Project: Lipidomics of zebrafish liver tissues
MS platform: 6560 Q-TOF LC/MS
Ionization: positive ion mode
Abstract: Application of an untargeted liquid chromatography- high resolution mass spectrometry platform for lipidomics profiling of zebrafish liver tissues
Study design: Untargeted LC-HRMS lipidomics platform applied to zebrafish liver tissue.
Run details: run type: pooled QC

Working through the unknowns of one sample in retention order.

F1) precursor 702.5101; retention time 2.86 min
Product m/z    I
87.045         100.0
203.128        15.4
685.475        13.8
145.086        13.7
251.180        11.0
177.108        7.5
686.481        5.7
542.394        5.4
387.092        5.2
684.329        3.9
Precursor loses NH3 to 685.475. Fragments with one fitting formula: 145.086 C7H13O3+, 87.045 C4H7O2+.

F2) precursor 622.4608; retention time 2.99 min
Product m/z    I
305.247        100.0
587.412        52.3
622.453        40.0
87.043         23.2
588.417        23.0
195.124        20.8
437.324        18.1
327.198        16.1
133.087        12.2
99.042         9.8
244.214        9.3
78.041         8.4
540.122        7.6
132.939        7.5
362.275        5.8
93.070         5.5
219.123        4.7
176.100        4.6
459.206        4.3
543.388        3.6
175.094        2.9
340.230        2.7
Fragments with one fitting formula: 93.070 C7H9+, 87.043 C4H7O2+.

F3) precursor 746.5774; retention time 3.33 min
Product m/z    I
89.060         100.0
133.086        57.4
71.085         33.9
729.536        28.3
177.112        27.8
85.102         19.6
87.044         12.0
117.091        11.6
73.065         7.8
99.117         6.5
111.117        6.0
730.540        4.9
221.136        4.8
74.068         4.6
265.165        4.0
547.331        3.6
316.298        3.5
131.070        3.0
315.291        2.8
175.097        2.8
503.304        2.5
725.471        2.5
Fragments with one fitting formula: 117.091 C6H13O2+, 111.117 C8H15+, 99.117 C7H15+, 89.060 C4H9O2+, 87.044 C4H7O2+, 85.102 C6H13+, 71.085 C5H11+. Commonly read as 89.060 (polyethylene glycol unit), though other structures fit.

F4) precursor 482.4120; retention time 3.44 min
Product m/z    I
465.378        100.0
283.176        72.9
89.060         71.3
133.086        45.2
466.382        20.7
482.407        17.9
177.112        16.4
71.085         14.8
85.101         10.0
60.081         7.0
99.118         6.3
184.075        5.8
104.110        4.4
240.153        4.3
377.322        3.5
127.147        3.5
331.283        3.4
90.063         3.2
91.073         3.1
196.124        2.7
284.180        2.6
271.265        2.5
Ion C25H56NO7+, likely [M+NH4]+ of C25H52O7; structure open. Class: Organooxygen compounds. Estimated probability 0.88.
Peaks:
- 482.407 C25H56NO7+ (precursor)
- 465.378 C25H53O7+ loss of NH3
- 283.176 C12H27O7+
- 99.118 C7H15+
- 85.101 C6H13+
- 71.085 C5H11+
Ranked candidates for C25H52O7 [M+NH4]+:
- CCCCCCCCCCCCCOCCOCCOCCOCCOCCOCCO, p=0.33
- CC(C)CCCCCCCCCCOCCOCCOCCOCCOCCOCCO, p=0.15
- something else, p=0.52

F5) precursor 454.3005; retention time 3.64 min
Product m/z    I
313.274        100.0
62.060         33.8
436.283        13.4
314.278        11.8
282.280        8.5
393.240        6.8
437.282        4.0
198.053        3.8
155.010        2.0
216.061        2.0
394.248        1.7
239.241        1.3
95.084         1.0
Tentatively the lipid LPE 16:0 (C21H44NO7P, [M+H]+). Estimated probability 0.61.
Peaks:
- 436.283 C21H43NO6P+ loss of H2O
- 393.240 C19H38O6P+ loss of C2H7NO
- 313.274 C19H37O3+
- 282.280 C18H36NO+
- 62.060 C2H8NO+

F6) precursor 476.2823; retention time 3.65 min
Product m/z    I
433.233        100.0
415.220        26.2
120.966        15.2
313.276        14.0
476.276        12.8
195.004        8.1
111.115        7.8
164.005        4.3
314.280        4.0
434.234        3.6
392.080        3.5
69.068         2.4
Tentatively the lipid LPE 16:0 (C21H44NO7P, [M+Na]+). Estimated probability 0.61.
Peaks:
- 476.276 C21H44NNaO7P+ (precursor)
- 433.233 C19H39NaO7P+ loss of C2H5N
- 415.220 C19H37NaO6P+ loss of C2H7NO
- 195.004 C3H9NaO6P+

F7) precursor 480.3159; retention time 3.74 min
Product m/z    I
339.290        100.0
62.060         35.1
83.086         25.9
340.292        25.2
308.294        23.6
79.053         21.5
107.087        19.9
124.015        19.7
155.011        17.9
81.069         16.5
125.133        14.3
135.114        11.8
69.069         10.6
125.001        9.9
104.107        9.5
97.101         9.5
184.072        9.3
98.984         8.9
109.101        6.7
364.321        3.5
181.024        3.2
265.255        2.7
The ion is C23H47NO7P+. Class: Glycerophospholipids. This scan alone may not settle the call. Estimated probability 0.94.
Peaks:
- 339.290 C21H39O3+
- 308.294 C20H38NO+
- 184.072 C5H15NO4P+
- 155.011 C3H8O5P+
- 124.015 C2H7NO3P+
- 109.101 C8H13+
- 104.107 C5H14NO+
- 98.984 H4O4P+
- 97.101 C7H13+
- 83.086 C6H11+
- 81.069 C6H9+
- 79.053 C6H7+
- 62.060 C2H8NO+

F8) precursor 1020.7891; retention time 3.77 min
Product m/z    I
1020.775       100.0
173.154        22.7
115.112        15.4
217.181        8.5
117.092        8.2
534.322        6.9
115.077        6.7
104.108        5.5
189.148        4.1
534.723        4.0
Fragments with one fitting formula: 173.154 C10H21O2+, 117.092 C6H13O2+, 115.112 C7H15O+, 104.108 C5H14NO+. Commonly read as 104.108 (choline), though other structures fit.

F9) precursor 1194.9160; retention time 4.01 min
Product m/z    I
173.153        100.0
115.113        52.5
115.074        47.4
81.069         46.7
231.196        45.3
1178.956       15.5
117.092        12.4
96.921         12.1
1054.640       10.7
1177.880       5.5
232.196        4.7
Fragments with one fitting formula: 115.113 C7H15O+, 81.069 C6H9+.

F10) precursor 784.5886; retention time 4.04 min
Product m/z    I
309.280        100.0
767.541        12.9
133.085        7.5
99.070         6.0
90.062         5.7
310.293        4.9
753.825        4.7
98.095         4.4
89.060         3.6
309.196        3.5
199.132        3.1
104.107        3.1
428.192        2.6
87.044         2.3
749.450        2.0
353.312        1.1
Ion C40H82NO13+, likely [M+NH4]+ of C40H78O13; structure open. Estimated probability 0.88.
Peaks:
- 309.280 C20H37O2+
- 133.085 C6H13O3+
Ranked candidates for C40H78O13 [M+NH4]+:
- CCCCCCCCC=CCCCCCCCC(=O)OCCOCCOCCOCCOCCOCCOCCOCCOCCOCCOCCO (in silico), p=0.18
- something else, p=0.82

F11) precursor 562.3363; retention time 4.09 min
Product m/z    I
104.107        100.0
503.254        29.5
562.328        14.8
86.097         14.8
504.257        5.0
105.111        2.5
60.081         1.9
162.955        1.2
Fragments with one fitting formula: 104.107 C5H14NO+, 86.097 C5H12N+. Commonly read as 104.107 (choline), though other structures fit. Ranked ion formulas (unconfirmed): C31H49NO6P+ (81% of fragment height).

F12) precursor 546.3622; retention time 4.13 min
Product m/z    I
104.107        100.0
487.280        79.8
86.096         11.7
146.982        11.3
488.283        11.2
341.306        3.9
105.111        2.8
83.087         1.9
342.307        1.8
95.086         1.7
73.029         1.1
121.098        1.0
Ion C26H54NNaO7P+, likely [M+Na]+ of C26H54NO7P; structure open. Class: Glycerophospholipids. Estimated probability 0.97.
Peaks:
- 487.280 C23H45NaO7P+ loss of C3H9N
- 146.982 C2H5NaO4P+
- 104.107 C5H14NO+
- 86.096 C5H12N+

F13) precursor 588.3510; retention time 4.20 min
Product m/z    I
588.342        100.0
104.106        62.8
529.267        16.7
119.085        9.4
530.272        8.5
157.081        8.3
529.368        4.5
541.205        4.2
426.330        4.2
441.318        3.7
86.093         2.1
Fragments with one fitting formula: 119.085 C9H11+, 104.106 C5H14NO+. Commonly read as 104.106 (choline), though other structures fit.

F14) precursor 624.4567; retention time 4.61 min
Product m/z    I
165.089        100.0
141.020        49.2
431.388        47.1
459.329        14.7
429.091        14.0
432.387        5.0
The ion is C35H62NO8+. Much of the strong signal is not assigned to this ion.

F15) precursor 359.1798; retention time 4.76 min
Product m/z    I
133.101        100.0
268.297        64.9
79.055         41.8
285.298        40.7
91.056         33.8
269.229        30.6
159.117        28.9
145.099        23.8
Fragments with one fitting formula: 159.117 C12H15+, 133.101 C10H13+, 79.055 C6H7+.

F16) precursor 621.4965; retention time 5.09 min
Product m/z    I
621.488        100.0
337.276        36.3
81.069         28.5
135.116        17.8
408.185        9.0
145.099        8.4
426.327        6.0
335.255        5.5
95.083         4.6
Fragments with one fitting formula: 135.116 C10H15+, 81.069 C6H9+.

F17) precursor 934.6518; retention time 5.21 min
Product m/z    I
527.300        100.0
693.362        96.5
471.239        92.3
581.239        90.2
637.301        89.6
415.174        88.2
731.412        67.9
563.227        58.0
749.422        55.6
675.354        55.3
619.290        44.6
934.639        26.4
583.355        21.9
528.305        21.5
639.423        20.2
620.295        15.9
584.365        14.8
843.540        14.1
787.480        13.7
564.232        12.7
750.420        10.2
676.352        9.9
Tentatively CC(C)(C)c1cc(CCC(=O)OCC(CO)(COC(=O)CCc2cc(C(C)(C)C)c(O)c(C(C)(C)C)c2)COC(=O)CCc2cc(C(C)(C)C)c(O)c(C(C)(C)C)c2)cc(C(C)(C)C)c1O (C56H84O10, [M+NH4]+). Estimated probability 0.53.
Peaks:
- 934.639 C56H88NO10+ (precursor)
- 750.420 C43H60NO10+
- 749.422 C44H61O10+
- 693.362 C40H53O10+
- 639.423 C39H59O7+
- 637.301 C36H45O10+
- 581.239 C32H37O10+
- 527.300 C31H43O7+
- 471.239 C27H35O7+
- 415.174 C23H27O7+

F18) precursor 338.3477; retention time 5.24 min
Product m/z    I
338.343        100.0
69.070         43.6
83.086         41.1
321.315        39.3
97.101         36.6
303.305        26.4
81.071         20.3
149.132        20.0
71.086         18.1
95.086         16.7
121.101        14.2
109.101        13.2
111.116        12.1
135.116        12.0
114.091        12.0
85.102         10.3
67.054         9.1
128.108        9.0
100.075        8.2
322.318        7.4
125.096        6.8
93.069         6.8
Ion formula probably C22H44NO+. Estimated probability 0.80.
Peaks:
- 338.343 C22H44NO+ (precursor)
- 321.315 C22H41O+ loss of NH3
- 303.305 C22H39+ loss of H2O + NH3
- 149.132 C11H17+
- 135.116 C10H15+
- 128.108 C7H14NO+
- 125.096 C8H13O+
- 121.101 C9H13+
- 114.091 C6H12NO+
- 111.116 C8H15+
- 109.101 C8H13+
- 100.075 C5H10NO+
- 97.101 C7H13+
- 95.086 C7H11+
- 93.069 C7H9+
- 85.102 C6H13+
- 83.086 C6H11+
- 71.086 C5H11+
- 69.070 C5H9+
- 67.054 C5H7+

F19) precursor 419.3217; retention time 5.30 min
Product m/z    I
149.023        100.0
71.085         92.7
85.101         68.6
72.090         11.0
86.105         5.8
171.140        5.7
Fragments with one fitting formula: 85.101 C6H13+, 71.085 C5H11+. Ranked ion formulas (unconfirmed): C23H47O4S+ (77% of fragment height); C26H43O4+ (77% of fragment height).

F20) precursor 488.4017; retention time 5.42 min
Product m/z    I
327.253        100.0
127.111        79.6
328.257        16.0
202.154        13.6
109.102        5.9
Ion formula probably C27H54NO6+.
Peaks:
- 327.253 C19H35O4+
- 127.111 C8H15O+
- 109.102 C8H13+

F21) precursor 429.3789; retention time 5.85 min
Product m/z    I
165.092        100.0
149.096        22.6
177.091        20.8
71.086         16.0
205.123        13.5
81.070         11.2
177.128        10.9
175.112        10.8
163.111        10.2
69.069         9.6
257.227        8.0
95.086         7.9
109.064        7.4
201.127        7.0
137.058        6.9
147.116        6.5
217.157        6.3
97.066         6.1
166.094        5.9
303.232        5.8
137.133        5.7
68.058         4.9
Fragments with one fitting formula: 149.096 C10H13O+, 147.116 C11H15+, 137.133 C10H17+, 95.086 C7H11+, 81.070 C6H9+, 71.086 C5H11+, 69.069 C5H9+.

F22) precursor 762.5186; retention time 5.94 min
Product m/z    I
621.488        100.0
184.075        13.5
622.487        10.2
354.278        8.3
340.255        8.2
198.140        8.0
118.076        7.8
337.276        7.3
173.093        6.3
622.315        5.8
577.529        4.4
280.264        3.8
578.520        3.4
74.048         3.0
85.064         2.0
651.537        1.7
The ion is C43H73NO8P+. Class: Glycerophospholipids. This scan alone may not settle the call. Estimated probability 0.97.
Peaks:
- 621.488 C41H65O4+
- 184.075 C12H10NO+
